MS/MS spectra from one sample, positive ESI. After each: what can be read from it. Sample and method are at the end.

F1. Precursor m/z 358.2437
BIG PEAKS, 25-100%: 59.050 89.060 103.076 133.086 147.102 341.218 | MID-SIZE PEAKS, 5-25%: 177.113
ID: [M+NH4]+ of C15H32O8, probably COCCOCCOCCOCCOCCOCCOCCO. (p = 0.79). tR 2.5 min.
Peak assignments: 341.218: C15H33O8+ (loss of NH3); 177.113: C8H17O4+; 147.102: C7H15O3+ (piece *CCOCCOCCOC); 133.086: C6H13O3+; 103.076: C5H11O2+ (piece *CCOCCOC); 89.060: C4H9O2+; 59.050: C3H7O+
Possible structures for C15H32O8 [M+NH4]+ (probability): 0.79 COCCOCCOCCOCCOCCOCCOCCO; 0.21 other

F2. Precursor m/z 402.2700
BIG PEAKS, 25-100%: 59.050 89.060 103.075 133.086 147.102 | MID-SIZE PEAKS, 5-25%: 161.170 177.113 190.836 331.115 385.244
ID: [M+NH4]+ of C17H36O9; best candidate, uncertain: COCCOCCOCCOCCOCCOCCOCCOCCO. Class: Organooxygen compounds. (p = 0.70). tR 2.6 min.
Peak assignments: 385.244: C17H37O9+ (loss of NH3); 177.113: C8H17O4+; 147.102: C7H15O3+; 133.086: C6H13O3+; 103.075: C5H11O2+; 89.060: C4H9O2+; 59.050: C3H7O+
Possible structures for C17H36O9 [M+NH4]+ (probability): 0.70 COCCOCCOCCOCCOCCOCCOCCOCCO; 0.30 other

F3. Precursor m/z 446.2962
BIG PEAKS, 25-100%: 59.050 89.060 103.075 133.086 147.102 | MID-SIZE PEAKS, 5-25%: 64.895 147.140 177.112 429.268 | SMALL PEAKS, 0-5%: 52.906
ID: [M+NH4]+ of C19H40O10, probably nonaethylene glycol monomethyl ether, COCCOCCOCCOCCOCCOCCOCCOCCOCCO. Class: Organooxygen compounds. (p = 0.74). tR 2.7 min.
Peak assignments: 177.112: C8H17O4+; 147.102: C7H15O3+ (piece *CCOCCOCCOC); 133.086: C6H13O3+; 103.075: C5H11O2+ (piece *CCOCCOC); 89.060: C4H9O2+; 59.050: C3H7O+
Possible structures for C19H40O10 [M+NH4]+ (probability): 0.74 nonaethylene glycol monomethyl ether, COCCOCCOCCOCCOCCOCCOCCOCCOCCO; 0.26 other

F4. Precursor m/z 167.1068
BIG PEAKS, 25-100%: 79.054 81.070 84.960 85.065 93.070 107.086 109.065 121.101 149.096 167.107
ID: The ion is C10H15O2+. (p = 1.00). tR 3.5 min.
Peak assignments: 167.107: C10H15O2+ precursor; 149.096: C10H13O+ (loss of H2O); 121.101: C9H13+ (loss of CH2O2); 109.065: C7H9O+ (loss of C3H6O); 107.086: C8H11+ (loss of C2H4O2); 93.070: C7H9+ (loss of C3H6O2); 85.065: C5H9O+ (loss of C5H6O); 81.070: C6H9+ (loss of C4H6O2); 79.054: C6H7+ (loss of C4H8O2)

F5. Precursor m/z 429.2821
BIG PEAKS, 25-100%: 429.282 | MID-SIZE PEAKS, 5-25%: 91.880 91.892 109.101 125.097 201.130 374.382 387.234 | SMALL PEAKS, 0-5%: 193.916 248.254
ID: The ion is C21H42NaO7+. This ion alone may not settle the call. tR 4.4 min.

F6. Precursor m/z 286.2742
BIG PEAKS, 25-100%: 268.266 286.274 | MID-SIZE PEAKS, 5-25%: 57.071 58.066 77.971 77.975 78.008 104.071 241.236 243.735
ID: The ion is C17H36NO2+. A better scan would help confirm this. tR 4.8 min.

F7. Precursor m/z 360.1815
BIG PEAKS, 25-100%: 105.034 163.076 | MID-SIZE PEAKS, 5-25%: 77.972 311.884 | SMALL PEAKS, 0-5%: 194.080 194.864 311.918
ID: Tentative formulas, best first: C20H26NO5+, score 0.17. tR 5.6 min.

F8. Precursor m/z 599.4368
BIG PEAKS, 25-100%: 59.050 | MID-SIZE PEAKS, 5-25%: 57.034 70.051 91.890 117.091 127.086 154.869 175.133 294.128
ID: [M+H]+ of C30H62O11; probably PPG (10), CC(O)COC(C)COC(C)COC(C)COC(C)COC(C)COC(C)COC(C)COC(C)COC(C)CO or a near isomer. Class: Organooxygen compounds. (p = 0.82). tR 6.6 min.
Peak assignments: 175.133: C9H19O3+; 117.091: C6H13O2+; 59.050: C3H7O+; 57.034: C3H5O+
Possible structures for C30H62O11 [M+H]+ (probability): 0.44 PPG (10), CC(O)COC(C)COC(C)COC(C)COC(C)COC(C)COC(C)COC(C)COC(C)COC(C)CO; 0.11 CC(O)COC(C)COC(C)COC(C)COC(C)COCC(C)OCC(C)OCC(C)OCC(C)OCC(C)O; 0.45 other

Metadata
Source: Homo sapiens
Instrument: Q Exactive
Material: skin swab
Dataset: Pharm vs Control Skin study
